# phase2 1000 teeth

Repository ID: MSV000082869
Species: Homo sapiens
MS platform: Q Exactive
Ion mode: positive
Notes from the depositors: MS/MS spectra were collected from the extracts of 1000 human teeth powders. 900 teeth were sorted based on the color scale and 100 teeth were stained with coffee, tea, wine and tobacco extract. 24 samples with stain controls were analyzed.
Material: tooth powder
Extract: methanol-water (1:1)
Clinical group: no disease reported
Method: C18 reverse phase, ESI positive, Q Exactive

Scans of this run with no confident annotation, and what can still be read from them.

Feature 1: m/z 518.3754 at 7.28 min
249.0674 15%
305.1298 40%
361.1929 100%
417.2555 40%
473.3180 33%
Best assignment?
Losses from the precursor: C2H7N to 473.3180. Formula candidates: C31H53NO3P+ 0.23.

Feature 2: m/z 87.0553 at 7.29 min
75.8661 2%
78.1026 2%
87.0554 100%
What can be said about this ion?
Tentative composition C3H7N2O+. A better scan would help confirm this.

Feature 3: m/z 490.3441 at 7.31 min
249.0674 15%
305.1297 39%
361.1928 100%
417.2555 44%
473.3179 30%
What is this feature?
Tentative composition C29H49NO3P+. Likely class: Benzene and substituted derivatives.
Candidates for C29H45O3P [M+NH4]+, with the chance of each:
  bis(2,4-ditert-butylphenyl) methyl phosphite, COP(Oc1ccc(C(C)(C)C)cc1C(C)(C)C)Oc1ccc(C(C)(C)C)cc1C(C)(C)C: 30%
  CC(C)(C)c1ccc(OP(C)(=O)Oc2ccc(C(C)(C)C)cc2C(C)(C)C)c(C(C)(C)C)c1: 11%
  other: 59%
Peak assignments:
  473.3179 C29H46O3P+ (NH3 lost)
  417.2555 C25H38O3P+ (C4H11N lost)
  361.1928 C21H30O3P+
  305.1297 C17H22O3P+
  249.0674 C13H14O3P+

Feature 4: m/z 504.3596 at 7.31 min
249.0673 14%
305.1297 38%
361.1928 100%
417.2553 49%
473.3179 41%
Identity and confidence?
Losses from the precursor: CH5N to 473.3179. Formula candidates: C30H51NO3P+ 0.23.

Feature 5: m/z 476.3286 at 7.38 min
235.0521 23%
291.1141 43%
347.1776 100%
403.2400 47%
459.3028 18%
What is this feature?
Tentatively bis(2,4-ditert-butylphenyl) hydrogen phosphite, CC(C)(C)c1ccc(OP(O)Oc2ccc(C(C)(C)C)cc2C(C)(C)C)c(C(C)(C)C)c1 (C28H43O3P, [M+NH4]+). Likely class: Benzene and substituted derivatives.
Candidates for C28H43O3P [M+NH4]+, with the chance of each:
  bis(2,4-ditert-butylphenyl) hydrogen phosphite, CC(C)(C)c1ccc(OP(O)Oc2ccc(C(C)(C)C)cc2C(C)(C)C)c(C(C)(C)C)c1: 57%
  other: 43%
Peak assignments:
  459.3028 C28H44O3P+ (NH3 lost)
  403.2400 C24H36O3P+ (C4H11N lost)
  347.1776 C20H28O3P+
  291.1141 C16H20O3P+
  235.0521 C12H12O3P+

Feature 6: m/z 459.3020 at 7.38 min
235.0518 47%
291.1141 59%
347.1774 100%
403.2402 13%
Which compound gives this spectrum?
Likely formula C28H43O3P ([M+H]+, ion C28H44O3P+). Likely class: Benzene and substituted derivatives.
Candidates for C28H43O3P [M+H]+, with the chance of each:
  bis(2,4-ditert-butylphenyl) hydrogen phosphite, CC(C)(C)c1ccc(OP(O)Oc2ccc(C(C)(C)C)cc2C(C)(C)C)c(C(C)(C)C)c1: 49%
  bis(3,5-ditert-butylphenyl) hydrogen phosphite, CC(C)(C)c1cc(OP(O)Oc2cc(C(C)(C)C)cc(C(C)(C)C)c2)cc(C(C)(C)C)c1: 3%
  bis(3,4-ditert-butylphenyl) hydrogen phosphite, CC(C)(C)c1ccc(OP(O)Oc2ccc(C(C)(C)C)c(C(C)(C)C)c2)cc1C(C)(C)C: 3%
  other: 45%
Peak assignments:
  403.2402 C24H36O3P+ (C4H8 lost)
  347.1774 C20H28O3P+
  291.1141 C16H20O3P+
  235.0518 C12H12O3P+

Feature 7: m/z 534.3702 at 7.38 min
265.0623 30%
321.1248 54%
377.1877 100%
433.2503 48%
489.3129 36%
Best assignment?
Losses from the precursor: C2H7N to 489.3129. Formula candidates: C31H53NO4P+ 0.37.

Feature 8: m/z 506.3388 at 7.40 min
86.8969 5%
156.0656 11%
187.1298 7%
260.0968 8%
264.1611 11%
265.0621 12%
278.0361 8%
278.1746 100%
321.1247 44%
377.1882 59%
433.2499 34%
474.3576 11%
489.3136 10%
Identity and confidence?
Tentative composition C29H49NO4P+. A better scan would help confirm this.
Peak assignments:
  489.3136 C29H46O4P+ (NH3 lost)
  433.2499 C25H38O4P+ (C4H11N lost)
  377.1882 C21H30O4P+
  321.1247 C17H22O4P+
  265.0621 C13H14O4P+
